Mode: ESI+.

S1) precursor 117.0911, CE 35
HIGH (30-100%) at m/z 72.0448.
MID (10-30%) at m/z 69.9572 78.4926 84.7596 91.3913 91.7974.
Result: Composition C6H13O2+; not identified further. A better scan would help confirm this. Some main peaks are unassigned, so the spectrum may be mixed. It comes off at 18.9 min.

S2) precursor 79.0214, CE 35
HIGH (30-100%) at m/z 63.9981 79.0216 [C2H7OS+ (precursor)].
MID (10-30%) at m/z 61.0110 [C2H5S+ (loss of H2O)].
LOW (0-10%) at m/z 62.0187 65.1404 68.0272 73.0465 74.9106.
Result: Likely Dimethyl sulfoxide, C[S+](C)[O-] (C2H6OS, [M+H]+). A better scan would help confirm this. It comes off at 18.9 min.
Ranked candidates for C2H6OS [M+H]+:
  Dimethyl sulfoxide, C[S+](C)[O-] (0.84)
  other (0.16)

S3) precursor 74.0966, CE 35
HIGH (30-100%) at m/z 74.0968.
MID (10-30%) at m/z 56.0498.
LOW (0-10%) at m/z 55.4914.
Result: Composition C4H12N+; not identified further. A better scan would help confirm this. It comes off at 18.9 min.

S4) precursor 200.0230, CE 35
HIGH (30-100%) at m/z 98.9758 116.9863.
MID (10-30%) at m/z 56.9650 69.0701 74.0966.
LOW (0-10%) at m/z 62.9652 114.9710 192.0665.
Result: Likely inorganic or metal-containing ion. It comes off at 18.9 min.

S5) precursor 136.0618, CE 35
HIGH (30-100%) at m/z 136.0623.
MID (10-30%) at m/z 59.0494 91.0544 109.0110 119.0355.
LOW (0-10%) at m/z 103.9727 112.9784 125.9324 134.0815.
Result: Composition C5H6N5+; not identified further. The spectrum may be mixed. It comes off at 18.9 min.

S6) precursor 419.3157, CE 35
HIGH (30-100%) at m/z 57.0702 71.0859 149.0238.
MID (10-30%) at m/z 85.1017 112.8961.
LOW (0-10%) at m/z 143.8828 167.0343 260.2227 284.8618 330.8584.
Result: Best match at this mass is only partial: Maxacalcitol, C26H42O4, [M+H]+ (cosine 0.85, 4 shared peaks). Formula candidates: C26H43O4+ (score 0.91, explains 57%). The first would be C26H42O4 as [M+H]+. Under C26H43O4+: assigned ions: 167.0343 C8H7O4+, 149.0238 C8H5O3+, 85.1017 C6H13+, 71.0859 C5H11+, 57.0702 C4H9+. It comes off at 18.9 min.

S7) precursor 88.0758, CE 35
HIGH (30-100%) at m/z 70.0655 [C4H8N+ (loss of H2O)] 88.0761 [C4H10NO+ (precursor)].
LOW (0-10%) at m/z 54.9936 67.6233.
Result: C4H10NO+; most likely C4H9NO as [M+H]+. No structure assigned. It comes off at 18.9 min.
Ranked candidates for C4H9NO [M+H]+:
  2-(1-Aziridinyl)ethanol, OCCN1CC1 (0.10)
  1-aminocyclobutan-1-ol, NC1(O)CCC1 (0.05)
  3-aminobut-3-en-2-ol, C=C(N)C(C)O (0.03)
  1-(methylamino)prop-2-en-1-ol, C=CC(O)NC (0.03)
  2-aminobut-3-en-2-ol, C=CC(C)(N)O (0.03)
  other (0.76)

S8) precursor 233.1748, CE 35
HIGH (30-100%) at m/z 57.0339 [C3H5O+] 59.0495 [C3H7O+].
MID (10-30%) at m/z 99.0810 [C6H11O+].
LOW (0-10%) at m/z 52.9190 63.9083 148.8378 169.0016 176.8767 186.9140 216.1912.
Result: Composition C12H25O4+; not identified further. A better scan would help confirm this. It comes off at 18.9 min.
Ranked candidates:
  C=CCOCC(C)OCC(C)OCC(C)O as [M+H]+ (0.13)
  Tetrapropylene glycol, CC(O)COC(C)COC(C)COC(C)CO as [M+H-H2O]+ (0.04)
  other (0.83)

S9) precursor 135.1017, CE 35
HIGH (30-100%) at m/z 59.0495 [C3H7O+ (loss of C3H8O2)].
MID (10-30%) at m/z 58.4944 60.8477 63.7801 85.5321 133.5098.
Result: C6H15O3+; most likely C6H14O3 as [M+H]+. No structure assigned. A better scan would help confirm this. It comes off at 18.9 min.
Ranked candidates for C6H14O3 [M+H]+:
  1,2,6-Hexanetriol, OCCCCC(O)CO (0.31)
  Diglyme, COCCOCCOC (0.16)
  poly(propylene glycol) macromolecule, CC(O)COC(C)CO (0.07)
  other (0.46)

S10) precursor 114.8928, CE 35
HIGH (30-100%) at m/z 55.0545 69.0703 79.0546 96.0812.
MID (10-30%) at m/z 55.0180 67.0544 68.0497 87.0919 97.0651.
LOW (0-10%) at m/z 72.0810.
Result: No confident match or formula. The spectrum may be mixed. It comes off at 18.9 min.

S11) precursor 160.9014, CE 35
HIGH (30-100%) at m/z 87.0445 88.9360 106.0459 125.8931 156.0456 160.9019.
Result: Likely inorganic or metal-containing ion. A better scan would help confirm this. It comes off at 18.9 min.

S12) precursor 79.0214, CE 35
HIGH (30-100%) at m/z 63.9981 79.0216 [C2H7OS+ (precursor)].
MID (10-30%) at m/z 61.0109 [C2H5S+ (loss of H2O)].
LOW (0-10%) at m/z 54.4194 56.8247 62.0187 64.8136 65.3496 71.2851.
Result: [M+H]+ of C2H6OS; best candidate, uncertain: Dimethyl sulfoxide, C[S+](C)[O-]. It comes off at 19.0 min.
Ranked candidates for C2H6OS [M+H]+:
  Dimethyl sulfoxide, C[S+](C)[O-] (0.69)
  other (0.31)

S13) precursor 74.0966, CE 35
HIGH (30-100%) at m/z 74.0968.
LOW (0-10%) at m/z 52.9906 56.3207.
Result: Composition C4H12N+; not identified further. A better scan would help confirm this. It comes off at 19.0 min.

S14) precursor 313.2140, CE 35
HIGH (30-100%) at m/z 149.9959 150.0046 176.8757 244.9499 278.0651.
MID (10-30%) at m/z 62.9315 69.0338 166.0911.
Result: Composition C16H34KO3+; not identified further. Another ion of the same compound would help confirm this. Some main peaks are unassigned, so the spectrum may be mixed. It comes off at 19.0 min.

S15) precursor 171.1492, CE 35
HIGH (30-100%) at m/z 55.0544 [C4H7+] 69.0700 [C5H9+] 72.0448 [C3H6NO+ (loss of C6H13N)] 83.0858 [C6H11+ (loss of C3H8N2O)] 89.0712 [C3H9N2O+ (loss of C6H10)] 94.9299 112.8960 171.1498 [C9H19N2O+ (precursor)].
MID (10-30%) at m/z 127.8727 153.9121.
Result: [M+H]+ of C9H18N2O; best candidate, uncertain: 3-Cyclohexyl-1,1-dimethylurea, CN(C)C(=O)NC1CCCCC1. It comes off at 19.0 min.
Ranked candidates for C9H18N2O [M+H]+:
  3-Cyclohexyl-1,1-dimethylurea, CN(C)C(=O)NC1CCCCC1 (0.58)
  N,N,4,4,6-pentamethyl-5,6-dihydro-1,3-oxazin-2-amine, CC1CC(C)(C)N=C(N(C)C)O1 (0.05)
  other (0.37)

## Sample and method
Organism or sample type: Vibrio cholerae
MS platform: Thermo Fusion Orbitrap
This injection: genotype: wild type; material: bacterial cells; method: hilic pos; strain: N16961 background; sample source: Bacterial origin
Project: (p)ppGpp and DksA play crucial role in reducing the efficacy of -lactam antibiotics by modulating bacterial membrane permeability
